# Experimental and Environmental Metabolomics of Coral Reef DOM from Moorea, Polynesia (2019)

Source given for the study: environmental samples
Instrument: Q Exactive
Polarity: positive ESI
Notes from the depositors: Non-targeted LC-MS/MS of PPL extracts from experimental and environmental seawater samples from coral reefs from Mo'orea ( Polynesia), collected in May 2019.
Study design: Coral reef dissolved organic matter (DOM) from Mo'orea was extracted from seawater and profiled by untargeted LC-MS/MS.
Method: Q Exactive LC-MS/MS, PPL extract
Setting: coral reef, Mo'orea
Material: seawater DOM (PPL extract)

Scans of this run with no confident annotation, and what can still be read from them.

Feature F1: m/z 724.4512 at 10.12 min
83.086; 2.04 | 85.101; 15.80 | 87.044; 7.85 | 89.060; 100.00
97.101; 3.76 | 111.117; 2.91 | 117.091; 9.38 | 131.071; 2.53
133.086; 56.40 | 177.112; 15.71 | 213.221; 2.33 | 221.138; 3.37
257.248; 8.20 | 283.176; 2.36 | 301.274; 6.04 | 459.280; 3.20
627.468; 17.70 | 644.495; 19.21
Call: [M+NH4]+ of C32H66O14S; a weak lead is CCCCCCCCCCCCOCCOCCOCCOCCOCCOCCOCCOCCOCCOCCOS(=O)(=O)O or something close to it. Class: Organic sulfuric acids and derivatives.
Candidates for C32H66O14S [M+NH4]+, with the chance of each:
  66% CCCCCCCCCCCCOCCOCCOCCOCCOCCOCCOCCOCCOCCOCCOS(=O)(=O)O
  34% none of these
Annotated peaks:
  85.101 C6H13+
  87.044 C4H7O2+
  89.060 C4H9O2+
  117.091 C6H13O2+
  133.086 C6H13O3+
  177.112 C8H17O4+
  257.248 C16H33O2+
  301.274 C18H37O3+
  627.468 C32H67O11+ loss of H3NO3S

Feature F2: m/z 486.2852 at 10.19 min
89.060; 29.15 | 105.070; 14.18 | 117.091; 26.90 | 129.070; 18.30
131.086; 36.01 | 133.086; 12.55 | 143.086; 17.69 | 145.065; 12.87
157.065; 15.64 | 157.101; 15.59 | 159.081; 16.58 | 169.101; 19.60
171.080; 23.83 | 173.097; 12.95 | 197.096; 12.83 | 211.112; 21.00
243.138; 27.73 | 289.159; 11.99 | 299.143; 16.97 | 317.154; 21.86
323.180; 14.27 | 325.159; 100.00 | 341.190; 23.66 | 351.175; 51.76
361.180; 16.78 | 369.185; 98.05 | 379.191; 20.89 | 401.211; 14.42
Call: Likely formula C28H36O6 ([M+NH4]+, ion C28H40NO6+).
Annotated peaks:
  105.070 C8H9+
  117.091 C6H13O2+
  129.070 C10H9+
  131.086 C10H11+
  143.086 C11H11+
  145.065 C10H9O+
  157.065 C11H9O+
  157.101 C12H13+
  159.081 C11H11O+
  169.101 C13H13+
  171.080 C12H11O+
  173.097 C12H13O+
  197.096 C14H13O+
  211.112 C15H15O+
  243.138 C16H19O2+
  323.180 C25H23+ loss of C3H17NO6
  341.190 C25H25O+ loss of C3H15NO5
  369.185 C26H25O2+ loss of C2H15NO4
  401.211 C27H29O3+ loss of CH11NO3

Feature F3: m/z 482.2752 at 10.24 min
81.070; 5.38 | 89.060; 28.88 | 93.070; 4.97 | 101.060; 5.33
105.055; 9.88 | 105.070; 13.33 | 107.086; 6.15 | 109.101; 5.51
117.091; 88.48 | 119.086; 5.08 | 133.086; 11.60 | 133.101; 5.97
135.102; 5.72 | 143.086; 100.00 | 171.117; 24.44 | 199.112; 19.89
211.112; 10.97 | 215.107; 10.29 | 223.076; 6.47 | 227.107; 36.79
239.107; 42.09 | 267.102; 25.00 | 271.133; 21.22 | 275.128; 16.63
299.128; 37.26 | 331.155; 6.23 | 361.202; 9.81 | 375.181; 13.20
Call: Likely formula C25H36O8 ([M+NH4]+, ion C25H40NO8+).
Annotated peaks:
  81.070 C6H9+
  89.060 C4H9O2+
  93.070 C7H9+
  101.060 C5H9O2+
  105.055 C4H9O3+
  105.070 C8H9+
  107.086 C8H11+
  109.101 C8H13+
  117.091 C6H13O2+
  119.086 C9H11+
  133.086 C6H13O3+
  133.101 C10H13+
  135.102 C6H15O3+
  143.086 C11H11+
  171.117 C13H15+
  199.112 C14H15O+
  211.112 C15H15O+
  215.107 C14H15O2+
  223.076 C15H11O2+
  227.107 C15H15O2+
  239.107 C16H15O2+
  275.128 C16H19O4+
  361.202 C21H29O5+ loss of C4H11NO3
